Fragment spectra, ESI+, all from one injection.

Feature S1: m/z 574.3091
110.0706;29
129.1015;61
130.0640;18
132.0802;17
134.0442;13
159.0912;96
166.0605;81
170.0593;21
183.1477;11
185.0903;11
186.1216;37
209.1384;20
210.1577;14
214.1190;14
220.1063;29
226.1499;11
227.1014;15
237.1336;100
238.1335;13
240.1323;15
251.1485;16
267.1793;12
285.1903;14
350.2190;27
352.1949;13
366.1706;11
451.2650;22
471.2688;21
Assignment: Fragments with one fitting formula: 132.0802 C9H10N+. No confident formula. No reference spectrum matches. Eluted at 4.7 min.

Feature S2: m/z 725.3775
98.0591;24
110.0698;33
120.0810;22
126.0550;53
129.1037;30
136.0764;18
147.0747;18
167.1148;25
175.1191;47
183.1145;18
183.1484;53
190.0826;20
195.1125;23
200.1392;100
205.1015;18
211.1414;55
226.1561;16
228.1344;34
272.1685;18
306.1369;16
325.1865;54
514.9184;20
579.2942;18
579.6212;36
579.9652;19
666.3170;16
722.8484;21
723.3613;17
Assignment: Fragments with one fitting formula: 147.0747 C5H11N2O3+, 136.0764 C8H10NO+. No confident formula. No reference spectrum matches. Eluted at 4.4 min.

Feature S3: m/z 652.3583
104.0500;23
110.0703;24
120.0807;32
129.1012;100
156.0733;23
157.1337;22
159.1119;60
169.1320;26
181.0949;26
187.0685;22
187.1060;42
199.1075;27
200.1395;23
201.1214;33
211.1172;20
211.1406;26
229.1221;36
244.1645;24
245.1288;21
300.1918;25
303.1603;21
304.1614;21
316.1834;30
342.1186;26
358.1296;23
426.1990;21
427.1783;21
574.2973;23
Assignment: Fragments with one fitting formula: 157.1337 C8H17N2O+, 104.0500 C7H6N+. No confident formula. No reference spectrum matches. Eluted at 4.4 min.

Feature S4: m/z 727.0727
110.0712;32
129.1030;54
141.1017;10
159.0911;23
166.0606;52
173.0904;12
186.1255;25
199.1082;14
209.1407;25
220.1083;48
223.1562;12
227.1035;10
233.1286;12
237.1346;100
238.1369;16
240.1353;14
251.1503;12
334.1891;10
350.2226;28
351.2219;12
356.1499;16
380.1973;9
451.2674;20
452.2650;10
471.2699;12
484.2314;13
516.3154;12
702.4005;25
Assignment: No confident formula. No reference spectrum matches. Eluted at 4.8 min.

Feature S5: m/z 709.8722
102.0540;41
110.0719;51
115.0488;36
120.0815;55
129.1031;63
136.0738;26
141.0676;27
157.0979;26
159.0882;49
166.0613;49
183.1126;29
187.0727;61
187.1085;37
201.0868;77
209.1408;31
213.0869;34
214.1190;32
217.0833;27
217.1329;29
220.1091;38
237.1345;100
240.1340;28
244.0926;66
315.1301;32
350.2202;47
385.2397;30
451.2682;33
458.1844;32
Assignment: Fragments with one fitting formula: 115.0488 C4H7N2O2+, 102.0540 C4H8NO2+. No confident formula. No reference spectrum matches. Eluted at 4.9 min.

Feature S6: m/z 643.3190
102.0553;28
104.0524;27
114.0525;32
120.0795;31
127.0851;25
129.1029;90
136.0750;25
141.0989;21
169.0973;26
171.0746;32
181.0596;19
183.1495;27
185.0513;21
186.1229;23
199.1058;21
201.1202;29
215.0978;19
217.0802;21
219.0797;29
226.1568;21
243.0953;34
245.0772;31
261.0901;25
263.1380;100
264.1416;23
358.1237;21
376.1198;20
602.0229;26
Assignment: Fragments with one fitting formula: 102.0553 C4H8NO2+. No confident formula. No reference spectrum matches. Eluted at 4.3 min.

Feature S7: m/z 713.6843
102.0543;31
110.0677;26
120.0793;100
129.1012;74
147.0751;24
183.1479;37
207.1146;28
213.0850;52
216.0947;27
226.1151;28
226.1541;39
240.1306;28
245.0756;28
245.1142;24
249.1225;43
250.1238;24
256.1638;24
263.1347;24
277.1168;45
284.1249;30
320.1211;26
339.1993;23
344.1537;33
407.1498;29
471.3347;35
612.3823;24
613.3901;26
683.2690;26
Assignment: Fragments with one fitting formula: 147.0751 C5H11N2O3+, 102.0543 C4H8NO2+. No confident formula. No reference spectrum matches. Eluted at 4.5 min.

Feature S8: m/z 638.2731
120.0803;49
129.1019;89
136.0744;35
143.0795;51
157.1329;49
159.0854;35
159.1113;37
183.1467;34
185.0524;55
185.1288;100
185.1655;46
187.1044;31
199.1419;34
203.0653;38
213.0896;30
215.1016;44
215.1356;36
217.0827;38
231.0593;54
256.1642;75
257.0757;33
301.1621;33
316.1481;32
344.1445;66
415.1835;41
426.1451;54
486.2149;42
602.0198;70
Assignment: No confident formula. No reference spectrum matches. Eluted at 4.3 min.

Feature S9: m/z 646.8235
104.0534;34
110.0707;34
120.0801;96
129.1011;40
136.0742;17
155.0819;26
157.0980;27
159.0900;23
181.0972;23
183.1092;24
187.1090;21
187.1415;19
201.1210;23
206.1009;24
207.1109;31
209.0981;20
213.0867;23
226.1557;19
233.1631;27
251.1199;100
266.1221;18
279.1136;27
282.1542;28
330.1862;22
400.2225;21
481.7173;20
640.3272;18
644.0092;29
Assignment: No confident formula. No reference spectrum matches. Eluted at 4.6 min.

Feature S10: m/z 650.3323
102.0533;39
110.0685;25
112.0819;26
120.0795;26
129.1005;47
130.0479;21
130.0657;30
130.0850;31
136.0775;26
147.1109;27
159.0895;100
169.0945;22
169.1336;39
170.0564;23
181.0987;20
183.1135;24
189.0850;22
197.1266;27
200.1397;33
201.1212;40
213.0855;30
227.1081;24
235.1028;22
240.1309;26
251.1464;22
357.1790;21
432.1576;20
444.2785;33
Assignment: Fragments with one fitting formula: 147.1109 C6H15N2O2+, 130.0657 C9H8N+, 102.0533 C4H8NO2+. No confident formula. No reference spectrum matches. Eluted at 4.5 min.

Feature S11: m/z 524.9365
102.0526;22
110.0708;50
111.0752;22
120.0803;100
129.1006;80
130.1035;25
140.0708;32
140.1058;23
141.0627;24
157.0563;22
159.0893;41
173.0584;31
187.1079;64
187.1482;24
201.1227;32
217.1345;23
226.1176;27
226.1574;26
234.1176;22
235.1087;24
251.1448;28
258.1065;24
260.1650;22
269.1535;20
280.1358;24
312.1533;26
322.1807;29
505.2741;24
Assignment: Fragments with one fitting formula: 140.0708 C7H10NO2+. No confident formula. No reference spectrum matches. Eluted at 4.3 min.

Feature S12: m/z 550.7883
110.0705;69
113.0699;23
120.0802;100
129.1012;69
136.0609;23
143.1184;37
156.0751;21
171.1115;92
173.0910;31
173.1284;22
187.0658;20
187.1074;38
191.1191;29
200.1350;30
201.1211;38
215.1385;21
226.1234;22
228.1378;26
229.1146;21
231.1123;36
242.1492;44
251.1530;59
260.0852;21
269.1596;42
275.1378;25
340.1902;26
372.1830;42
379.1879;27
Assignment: Fragments with one fitting formula: 143.1184 C7H15N2O+. No confident formula. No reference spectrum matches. Eluted at 4.8 min.

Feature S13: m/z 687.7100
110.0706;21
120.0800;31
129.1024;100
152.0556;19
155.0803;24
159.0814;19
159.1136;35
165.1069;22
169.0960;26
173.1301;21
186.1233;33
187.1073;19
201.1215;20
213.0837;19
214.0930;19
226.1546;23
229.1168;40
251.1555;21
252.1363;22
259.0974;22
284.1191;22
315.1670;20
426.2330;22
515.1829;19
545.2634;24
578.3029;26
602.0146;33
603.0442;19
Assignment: No confident formula. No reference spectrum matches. Eluted at 4.7 min.

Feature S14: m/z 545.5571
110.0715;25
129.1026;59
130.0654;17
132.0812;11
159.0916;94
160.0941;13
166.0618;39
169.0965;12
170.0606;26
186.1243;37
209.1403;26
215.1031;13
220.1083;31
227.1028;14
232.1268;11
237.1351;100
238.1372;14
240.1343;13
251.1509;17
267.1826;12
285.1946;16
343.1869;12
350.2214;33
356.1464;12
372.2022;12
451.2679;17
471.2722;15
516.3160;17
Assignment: Fragments with one fitting formula: 132.0812 C9H10N+, 130.0654 C9H8N+. No confident formula. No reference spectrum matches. Eluted at 4.8 min.

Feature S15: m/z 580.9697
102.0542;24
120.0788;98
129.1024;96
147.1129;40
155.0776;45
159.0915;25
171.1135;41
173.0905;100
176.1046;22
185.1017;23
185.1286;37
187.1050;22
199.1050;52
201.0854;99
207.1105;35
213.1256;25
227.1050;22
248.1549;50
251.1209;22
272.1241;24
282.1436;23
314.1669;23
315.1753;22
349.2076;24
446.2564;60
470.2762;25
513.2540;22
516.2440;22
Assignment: Fragments with one fitting formula: 102.0542 C4H8NO2+. No confident formula. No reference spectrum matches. Eluted at 5.1 min.

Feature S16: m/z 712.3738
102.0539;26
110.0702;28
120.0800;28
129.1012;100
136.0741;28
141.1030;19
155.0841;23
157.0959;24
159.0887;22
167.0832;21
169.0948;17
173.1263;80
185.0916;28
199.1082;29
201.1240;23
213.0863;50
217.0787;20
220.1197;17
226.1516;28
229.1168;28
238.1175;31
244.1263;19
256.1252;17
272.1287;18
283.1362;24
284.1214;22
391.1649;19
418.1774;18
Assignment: Fragments with one fitting formula: 102.0539 C4H8NO2+. No confident formula. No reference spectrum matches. Eluted at 5.0 min.

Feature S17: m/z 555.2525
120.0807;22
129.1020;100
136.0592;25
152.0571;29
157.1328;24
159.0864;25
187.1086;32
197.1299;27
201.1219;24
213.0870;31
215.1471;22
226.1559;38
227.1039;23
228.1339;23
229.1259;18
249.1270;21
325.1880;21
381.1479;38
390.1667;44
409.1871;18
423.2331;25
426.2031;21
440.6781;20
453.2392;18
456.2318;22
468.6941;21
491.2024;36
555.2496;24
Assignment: No confident formula. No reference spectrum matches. Eluted at 4.7 min.

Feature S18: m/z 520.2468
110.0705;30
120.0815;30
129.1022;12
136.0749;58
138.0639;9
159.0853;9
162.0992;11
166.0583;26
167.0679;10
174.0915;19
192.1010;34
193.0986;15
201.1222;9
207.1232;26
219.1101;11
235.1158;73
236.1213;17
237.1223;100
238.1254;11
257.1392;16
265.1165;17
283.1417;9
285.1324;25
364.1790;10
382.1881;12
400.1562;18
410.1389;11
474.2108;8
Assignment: No confident formula. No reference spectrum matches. Eluted at 5.1 min.

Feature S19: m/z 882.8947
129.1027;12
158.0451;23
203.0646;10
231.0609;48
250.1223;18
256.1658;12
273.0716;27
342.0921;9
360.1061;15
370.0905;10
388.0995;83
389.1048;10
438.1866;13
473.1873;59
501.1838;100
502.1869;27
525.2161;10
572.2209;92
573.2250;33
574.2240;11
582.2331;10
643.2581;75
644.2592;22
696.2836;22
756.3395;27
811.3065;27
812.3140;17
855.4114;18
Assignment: No confident formula. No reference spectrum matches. Eluted at 5.1 min.

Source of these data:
Organism: Homo sapiens
MS platform: maXis
Study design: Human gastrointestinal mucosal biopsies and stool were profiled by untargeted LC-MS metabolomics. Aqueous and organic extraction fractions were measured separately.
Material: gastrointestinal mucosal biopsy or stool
Method: aqueous extract, maXis
Project: Human dataset
MassIVE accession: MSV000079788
